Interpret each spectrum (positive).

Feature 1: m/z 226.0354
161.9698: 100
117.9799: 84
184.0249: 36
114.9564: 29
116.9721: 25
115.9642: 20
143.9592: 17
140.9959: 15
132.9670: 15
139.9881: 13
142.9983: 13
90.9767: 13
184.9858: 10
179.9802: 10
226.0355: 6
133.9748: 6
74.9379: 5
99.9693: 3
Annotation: Likely inorganic or metal-containing ion. RT = 7.0 min

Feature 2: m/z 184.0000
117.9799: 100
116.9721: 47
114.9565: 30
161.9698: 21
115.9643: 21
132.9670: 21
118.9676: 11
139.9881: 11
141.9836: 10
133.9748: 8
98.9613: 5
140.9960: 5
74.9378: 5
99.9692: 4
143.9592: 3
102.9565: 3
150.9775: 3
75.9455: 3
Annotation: Likely inorganic or metal-containing ion. RT = 6.8 min

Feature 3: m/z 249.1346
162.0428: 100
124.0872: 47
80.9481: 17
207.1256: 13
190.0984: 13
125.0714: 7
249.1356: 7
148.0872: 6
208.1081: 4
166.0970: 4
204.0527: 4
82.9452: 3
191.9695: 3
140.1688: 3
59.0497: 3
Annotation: Best ion formula, uncertain: C12H17N4O2+. Another ion of the same compound would help confirm this. RT = 7.0 min.
Peak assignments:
- 124.0872 C6H10N3+
- 125.0714 C6H9N2O+
- 148.0872 C8H10N3+
- 162.0428 C8H6N2O2+•
- 166.0970 C8H12N3O+
- 190.0984 C10H12N3O+
- 208.1081 C10H14N3O2+
- 249.1356 precursor

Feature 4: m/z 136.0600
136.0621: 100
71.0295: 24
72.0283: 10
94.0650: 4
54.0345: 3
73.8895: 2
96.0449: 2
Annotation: Best ion formula, uncertain: C4H10NO4+. A better scan would help confirm this. RT = 6.8 min

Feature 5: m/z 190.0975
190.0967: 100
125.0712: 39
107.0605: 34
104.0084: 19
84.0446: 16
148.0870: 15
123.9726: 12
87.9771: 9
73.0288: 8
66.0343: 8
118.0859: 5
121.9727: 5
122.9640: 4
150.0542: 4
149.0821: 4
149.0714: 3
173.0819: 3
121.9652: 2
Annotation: Best ion formula, uncertain: C10H12N3O+. RT = 7.0 min.
Peak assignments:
- 66.0343 C4H4N+
- 84.0446 C4H6NO+
- 107.0605 C6H7N2+
- 125.0712 C6H9N2O+
- 148.0870 C8H10N3+
- 149.0714 C8H9N2O+
- 190.0967 precursor
Chance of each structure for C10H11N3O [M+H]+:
- Cc1cc(C)n2c(=O)cc(C)nc2n1 (in silico) (0.11)
- not listed (0.89)

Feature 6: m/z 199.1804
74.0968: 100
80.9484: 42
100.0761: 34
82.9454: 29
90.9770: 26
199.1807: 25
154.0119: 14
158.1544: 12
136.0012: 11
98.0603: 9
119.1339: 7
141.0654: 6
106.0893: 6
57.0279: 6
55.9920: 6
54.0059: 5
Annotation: Likely formula C11H22N2O ([M+H]+, ion C11H23N2O+). RT = 6.9 min.
Peak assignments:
- 74.0968 C4H12N+
- 98.0603 C5H8NO+
- 100.0761 C5H10NO+
- 158.1544 C9H20NO+
- 199.1807 precursor
Chance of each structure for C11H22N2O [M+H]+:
- 3-cyclohexyl-1,1-diethylurea, CCN(CC)C(=O)NC1CCCCC1 (0.34)
- not listed (0.66)

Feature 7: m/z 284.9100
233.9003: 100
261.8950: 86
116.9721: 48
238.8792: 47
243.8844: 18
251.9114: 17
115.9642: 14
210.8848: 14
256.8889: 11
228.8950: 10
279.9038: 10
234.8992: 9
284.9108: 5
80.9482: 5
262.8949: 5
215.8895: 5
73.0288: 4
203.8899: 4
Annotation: Likely inorganic or metal-containing ion. RT = 6.8 min

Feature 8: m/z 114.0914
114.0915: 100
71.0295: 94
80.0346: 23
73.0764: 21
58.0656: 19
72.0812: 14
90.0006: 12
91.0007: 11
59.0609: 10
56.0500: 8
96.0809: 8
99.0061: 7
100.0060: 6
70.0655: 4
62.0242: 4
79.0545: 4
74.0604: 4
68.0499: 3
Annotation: Composition C6H12NO+; not identified further. Some main peaks are unassigned, so the spectrum may be mixed. RT = 7.0 min

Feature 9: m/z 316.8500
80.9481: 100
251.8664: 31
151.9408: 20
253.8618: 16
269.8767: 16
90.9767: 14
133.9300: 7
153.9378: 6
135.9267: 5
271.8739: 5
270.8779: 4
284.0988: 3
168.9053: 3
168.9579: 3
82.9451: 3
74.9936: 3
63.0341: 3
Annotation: Likely inorganic or metal-containing ion. RT = 6.9 min

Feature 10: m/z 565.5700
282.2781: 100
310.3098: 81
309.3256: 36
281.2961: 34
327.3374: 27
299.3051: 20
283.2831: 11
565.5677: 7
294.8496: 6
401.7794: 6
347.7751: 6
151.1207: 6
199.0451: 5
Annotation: Likely N-[2-(hexadecanoylamino)ethyl]octadecanamide, CCCCCCCCCCCCCCCCCC(=O)NCCNC(=O)CCCCCCCCCCCCCCC or a close isomer (C36H72N2O2, [M+H]+). Likely class: Fatty Acyls. RT = 6.9 min.
Peak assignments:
- 281.2961 C18H37N2+
- 282.2781 C18H36NO+
- 299.3051 C18H39N2O+
- 309.3256 C20H41N2+
- 310.3098 C20H40NO+
- 327.3374 C20H43N2O+
- 565.5677 precursor
Chance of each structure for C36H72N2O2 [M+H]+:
- N-[2-(hexadecanoylamino)ethyl]octadecanamide, CCCCCCCCCCCCCCCCCC(=O)NCCNC(=O)CCCCCCCCCCCCCCC (0.73)
- not listed (0.27)

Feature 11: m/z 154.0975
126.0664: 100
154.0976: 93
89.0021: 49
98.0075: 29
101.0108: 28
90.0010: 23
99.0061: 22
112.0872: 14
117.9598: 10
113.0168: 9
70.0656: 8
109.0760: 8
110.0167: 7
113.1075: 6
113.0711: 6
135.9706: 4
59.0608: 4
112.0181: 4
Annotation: Likely formula C7H11N3O ([M+H]+, ion C7H12N3O+). RT = 7.0 min

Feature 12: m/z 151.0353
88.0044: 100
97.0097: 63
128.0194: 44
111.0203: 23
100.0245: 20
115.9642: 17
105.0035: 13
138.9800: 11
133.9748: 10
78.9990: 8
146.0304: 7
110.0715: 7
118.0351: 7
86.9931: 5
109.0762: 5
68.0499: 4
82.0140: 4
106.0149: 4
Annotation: Likely magnesium adduct ion: MgC5H7N2O2+. A better scan would help confirm this. RT = 6.9 min

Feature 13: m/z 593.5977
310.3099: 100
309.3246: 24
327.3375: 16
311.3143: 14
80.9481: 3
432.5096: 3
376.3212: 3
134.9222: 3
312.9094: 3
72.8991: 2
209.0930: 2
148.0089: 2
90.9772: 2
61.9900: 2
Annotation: Likely formula C38H76N2O2 ([M+H]+, ion C38H77N2O2+). A better scan would help confirm this. RT = 7.0 min.
Peak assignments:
- 310.3099 C20H40NO+
- 327.3375 C20H43N2O+
Chance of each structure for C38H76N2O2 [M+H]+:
- CCCCCCCCCCCCCCCCCC(=O)NCCNC(=O)CCCCCCCCCCCCCCCCC (0.31)
- N-(2-aminoethyl)-N-octadecanoyloctadecanamide, CCCCCCCCCCCCCCCCCC(=O)N(CCN)C(=O)CCCCCCCCCCCCCCCCC (0.08)
- not listed (0.61)

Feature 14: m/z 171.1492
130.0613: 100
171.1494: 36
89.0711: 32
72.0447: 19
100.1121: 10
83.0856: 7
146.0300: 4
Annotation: Likely formula C9H18N2O ([M+H]+, ion C9H19N2O+). Some main peaks are unassigned, so the spectrum may be mixed. RT = 7.0 min

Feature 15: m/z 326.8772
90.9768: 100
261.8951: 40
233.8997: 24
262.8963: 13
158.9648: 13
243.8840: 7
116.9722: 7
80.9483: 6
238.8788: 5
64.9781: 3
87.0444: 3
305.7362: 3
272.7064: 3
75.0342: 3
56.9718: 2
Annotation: Likely inorganic or metal-containing ion. RT = 7.0 min

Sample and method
Source given for the study: environmental samples
Mass spectrometer: Q Exactive
Preparation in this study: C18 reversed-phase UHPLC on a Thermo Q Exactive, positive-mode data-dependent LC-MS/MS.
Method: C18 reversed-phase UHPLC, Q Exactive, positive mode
Study: EMP 500 Metabolomics
